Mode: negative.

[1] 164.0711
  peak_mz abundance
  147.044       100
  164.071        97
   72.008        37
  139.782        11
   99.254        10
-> C9H11NO2, seen as [M-H]-; assigned to Phenylalanine, NC(Cc1ccccc1)C(=O)O. Confidence 0.97. RT 3.4 min. CE 57.
Structure candidates for C9H11NO2 [M-H]-, most likely first: Phenylalanine, NC(Cc1ccccc1)C(=O)O (0.97) | none of these (0.03)
Peaks: 72.008 = C2H2NO2- loss of C7H8 | 147.044 = C9H7O2- loss of NH3 | 164.071 = C9H10NO2- precursor

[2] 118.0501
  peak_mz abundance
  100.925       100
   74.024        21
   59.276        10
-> The ion is C4H8NO3-. A better scan would help confirm this. The spectrum may be mixed. RT 3.5 min. CE 57.

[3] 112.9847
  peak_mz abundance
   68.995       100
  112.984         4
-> [M-H]- of C2HF3O2, probably Trifluoroacetic acid, O=C(O)C(F)(F)F. Likely class: Carboxylic acids and derivatives. A better scan would help confirm this. Confidence 0.77. RT 3.4 min. CE 57.
Structure candidates for C2HF3O2 [M-H]-, most likely first: Trifluoroacetic acid, O=C(O)C(F)(F)F (0.77) | none of these (0.23)
Peaks: 68.995 = CF3- loss of CO2 | 112.984 = C2F3O2- precursor

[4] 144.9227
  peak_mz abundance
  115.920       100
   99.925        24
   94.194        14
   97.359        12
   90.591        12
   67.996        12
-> Probably not a sample metabolite as such: iron adduct ion, FeC2HO4-. A better scan would help confirm this. Confidence 0.90. RT 3.5 min. CE 57.

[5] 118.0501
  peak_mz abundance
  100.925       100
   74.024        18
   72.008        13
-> The ion is C4H8NO3-. The spectrum may be mixed. RT 3.5 min. CE 57.

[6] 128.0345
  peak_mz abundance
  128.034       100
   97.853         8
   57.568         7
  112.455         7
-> Tentative composition C5H6NO3-. A better scan would help confirm this. RT 3.5 min. CE 57.

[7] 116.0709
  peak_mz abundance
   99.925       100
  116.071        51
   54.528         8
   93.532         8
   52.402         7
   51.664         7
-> Tentative composition C5H10NO2-. A better scan would help confirm this. The spectrum may be mixed. RT 3.4 min. CE 57.

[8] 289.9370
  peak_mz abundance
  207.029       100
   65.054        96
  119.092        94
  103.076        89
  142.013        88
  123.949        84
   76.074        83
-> Reads as inorganic or metal-containing ion. A better scan would help confirm this. Confidence 0.78. RT 3.4 min. CE 57.

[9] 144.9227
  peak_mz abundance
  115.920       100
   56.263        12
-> Probably not a sample metabolite as such: iron adduct ion, FeC2HO4-. A better scan would help confirm this. Confidence 0.89. RT 3.5 min. CE 57.

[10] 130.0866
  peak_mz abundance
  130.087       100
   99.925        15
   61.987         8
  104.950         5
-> Tentative composition C6H12NO2-. A better scan would help confirm this. RT 3.4 min. CE 57.

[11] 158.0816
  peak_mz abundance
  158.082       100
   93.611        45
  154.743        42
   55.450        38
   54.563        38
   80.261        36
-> Tentative composition C7H12NO3-. A better scan would help confirm this. Much of the strong signal is not assigned to this ion. RT 3.5 min. CE 57.

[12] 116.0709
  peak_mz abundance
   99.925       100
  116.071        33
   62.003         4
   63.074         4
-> Tentative composition C5H10NO2-. A better scan would help confirm this. The spectrum may be mixed. RT 3.5 min. CE 57.

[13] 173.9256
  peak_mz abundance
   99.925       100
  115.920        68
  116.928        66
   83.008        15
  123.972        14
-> Reads as metal adduct ion. Confidence 0.86. RT 3.5 min. CE 57.

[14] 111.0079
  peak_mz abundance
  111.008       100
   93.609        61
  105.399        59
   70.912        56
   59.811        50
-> Tentative composition C5H3O3-. A better scan would help confirm this. Much of the strong signal is not assigned to this ion. RT 3.4 min. CE 57.

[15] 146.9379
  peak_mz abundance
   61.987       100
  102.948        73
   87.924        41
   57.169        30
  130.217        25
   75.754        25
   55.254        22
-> Reads as inorganic or metal-containing ion. Confidence 0.80. RT 3.4 min. CE 57.

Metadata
Mass spectrometer: Thermo Q Exactive HF hybrid Orbitrap
Sample metadata: run type: pooled QC; sample source: bacterial growth media; factor: Pool; material: Media
Study: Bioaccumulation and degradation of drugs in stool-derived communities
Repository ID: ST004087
